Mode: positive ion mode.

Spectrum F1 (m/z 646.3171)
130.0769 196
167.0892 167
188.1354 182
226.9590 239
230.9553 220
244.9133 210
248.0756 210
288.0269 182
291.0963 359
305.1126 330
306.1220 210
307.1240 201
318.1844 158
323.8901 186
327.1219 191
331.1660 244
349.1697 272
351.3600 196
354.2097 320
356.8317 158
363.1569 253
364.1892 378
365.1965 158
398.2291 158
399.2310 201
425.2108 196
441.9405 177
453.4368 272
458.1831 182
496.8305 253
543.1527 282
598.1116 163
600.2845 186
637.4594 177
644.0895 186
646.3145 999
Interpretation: Tentative composition C39H45NNaO6+. This ion alone may not settle the call. RT 315 s.

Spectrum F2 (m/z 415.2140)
77.1082 240
121.0645 505 C8H9O+
129.0731 233
143.0887 229
145.0661 214 C10H9O+
147.0816 999 C10H11O+
148.0827 211
155.0881 207
158.0763 516
158.1108 203
159.0802 432 C11H11O+
161.1013 211
166.0713 218
171.0808 298 C12H11O+
173.0951 628 C12H13O+
185.1013 272
197.0977 414 C14H13O+
200.0767 218
209.0938 233 C15H13O+
211.1100 618 C15H15O+
212.0840 203
221.0960 211 C16H13O+
223.1055 251
225.1231 316
225.1604 207
226.1329 458
229.1100 309
234.1013 214
235.1107 251 C17H15O+
237.1311 349 C10H21O6+
248.1067 276
249.1149 272
262.1285 233
263.1410 233 C19H19O+
291.1701 425 C21H23O+
323.1595 225 C21H23O3+ (C3H8O3 lost)
Interpretation: Likely formula C24H30O6 ([M+H]+, ion C24H31O6+). Class: Steroids and steroid derivatives. RT 290 s.
Structure candidates for C24H30O6 [M+H]+, most likely first: CC1(C)OC2CC3C4CCC5=CC(=O)C=CC5(C)C4C(O)CC3(C)C2(C(=O)C=O)O1: 0.19; CC1(C)OC2CC3C4CCC5=CC(=O)C=CC5(C)C45OC5CC3(C)C2(C(=O)CO)O1: 0.10; CC1(C)OC2C=C3C4CCC5=CC(=O)C=CC5(C)C4C(O)CC3(C)C2(C(=O)CO)O1: 0.07; CC(=O)OC1(C(=O)C(C)=O)CCC2C3CCC4=CC(=O)C=CC4(C)C3C(O)CC21C: 0.05; other: 0.59

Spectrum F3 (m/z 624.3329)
52.9065 119
68.0366 121
86.9645 119
91.0520 121
98.0958 116 C6H12N+
99.0941 121
105.0659 126
105.0788 121
112.0773 128 C6H10NO+
113.1219 135
117.0849 131
125.9918 131
128.1073 220 C7H14NO+
129.1162 121
130.0915 119
136.1153 160
149.0646 138
185.9930 119
201.9534 126
209.0957 198 C15H13O+
265.1248 227
266.1271 203
274.9283 140
276.8754 131
312.1320 140
354.2055 999 C22H28NO3+
355.2076 343
380.2153 339
381.2251 145 C21H33O6+
398.2350 759 C24H32NO4+
399.2279 174 C28H31O2+
400.2325 169
621.3567 123
622.3839 157
622.4254 172
624.3331 972 C39H46NO6+ (precursor)
Interpretation: [M+H]+ of C39H45NO6; best candidate, uncertain: CCCN(CC(O)COc1ccccc1C(=O)CCc1ccccc1)CC(O)COc1ccccc1C(=O)CCc1ccccc1. A better scan would help confirm this. RT 315 s.
Structure candidates for C39H45NO6 [M+H]+, most likely first: CCCN(CC(O)COc1ccccc1C(=O)CCc1ccccc1)CC(O)COc1ccccc1C(=O)CCc1ccccc1: 0.66; other: 0.34

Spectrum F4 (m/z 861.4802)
121.0611 232
135.0824 319
147.0805 572 C10H11O+
150.0942 237
163.0756 283 C10H11O2+
171.0857 242
172.0851 242
173.0967 366 C12H13O+
174.1013 252
175.1097 268 C12H15O+
181.0054 232
185.1010 247
186.0989 232
189.1251 237 C13H17O+
225.1227 865
228.1479 479
235.9424 309
238.1302 263
247.1109 252 C18H15O+
250.1676 237
251.1445 438 C18H19O+
265.1639 448 C12H25O6+
265.1884 258
267.1741 263 C19H23O+
277.1562 412 C20H21O+
279.1342 237 C19H19O2+
295.1577 417
305.1590 376 C14H25O7+
313.1825 335
323.1607 252 C21H23O3+
341.1690 587
344.1891 237
354.8792 258
395.2188 304 C25H31O4+
413.2272 999
702.8537 304
Interpretation: Likely formula C50H68O12 ([M+H]+, ion C50H69O12+). A better scan would help confirm this. RT 294 s.

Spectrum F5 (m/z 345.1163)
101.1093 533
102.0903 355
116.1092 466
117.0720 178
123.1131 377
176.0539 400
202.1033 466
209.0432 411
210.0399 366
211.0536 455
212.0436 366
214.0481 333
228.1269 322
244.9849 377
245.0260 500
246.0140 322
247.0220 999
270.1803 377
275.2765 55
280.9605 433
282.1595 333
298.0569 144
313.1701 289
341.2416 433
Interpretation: Tentative composition C19H22ClN2S+. A better scan would help confirm this. Much of the strong signal is not assigned to this ion. RT 270 s.

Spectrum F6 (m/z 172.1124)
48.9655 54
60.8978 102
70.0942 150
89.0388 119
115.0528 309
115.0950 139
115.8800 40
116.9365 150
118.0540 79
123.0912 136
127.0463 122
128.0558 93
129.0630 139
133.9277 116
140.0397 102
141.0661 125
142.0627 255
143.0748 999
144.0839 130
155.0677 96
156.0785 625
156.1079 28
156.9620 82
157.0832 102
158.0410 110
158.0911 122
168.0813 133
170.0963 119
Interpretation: Tentative composition C12H14N+. Much of the strong signal is not assigned to this ion. RT 304 s.

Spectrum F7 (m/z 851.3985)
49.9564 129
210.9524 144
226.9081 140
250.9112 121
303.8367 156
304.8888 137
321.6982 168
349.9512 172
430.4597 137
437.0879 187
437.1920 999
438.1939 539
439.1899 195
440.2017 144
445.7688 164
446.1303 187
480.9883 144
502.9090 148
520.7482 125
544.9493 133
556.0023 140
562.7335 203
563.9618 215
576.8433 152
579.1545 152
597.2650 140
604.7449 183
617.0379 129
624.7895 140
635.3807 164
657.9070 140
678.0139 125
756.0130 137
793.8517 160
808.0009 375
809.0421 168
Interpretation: Tentative composition C48H60NaO12+. A better scan would help confirm this. Much of the strong signal is not assigned to this ion. RT 314 s.

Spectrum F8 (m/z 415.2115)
82.9617 82
100.0335 115
105.0704 214 C8H9+
107.0866 80 C8H11+
113.0594 127 C6H9O2+
115.0586 42
119.0876 115
133.0653 999 C9H9O+
134.0672 242
142.0155 90
151.0785 150
159.1212 92
173.0039 145 C4H6NaO6+
223.0600 57 C11H11O5+
227.0940 112
232.0122 95
233.0471 80
260.1436 80
295.1913 82 C17H27O4+
305.8591 57
318.1560 110
323.2135 32
329.8453 105
333.1066 102
337.2422 102
341.1276 77
375.1177 85
Interpretation: Likely formula C22H32O6 ([M+Na]+, ion C22H32NaO6+). A better scan would help confirm this. RT 328 s.
Structure candidates for C22H32O6 [M+Na]+, most likely first: CC(=O)OCC(=CC(=O)O)CCC1C(C=O)=CC(O)C2C(C)(C)CCCC12C: 0.24; other: 0.76

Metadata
Instrument: maXis
Sample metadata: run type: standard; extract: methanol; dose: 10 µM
Title: NIH Pharmacologically Active Library
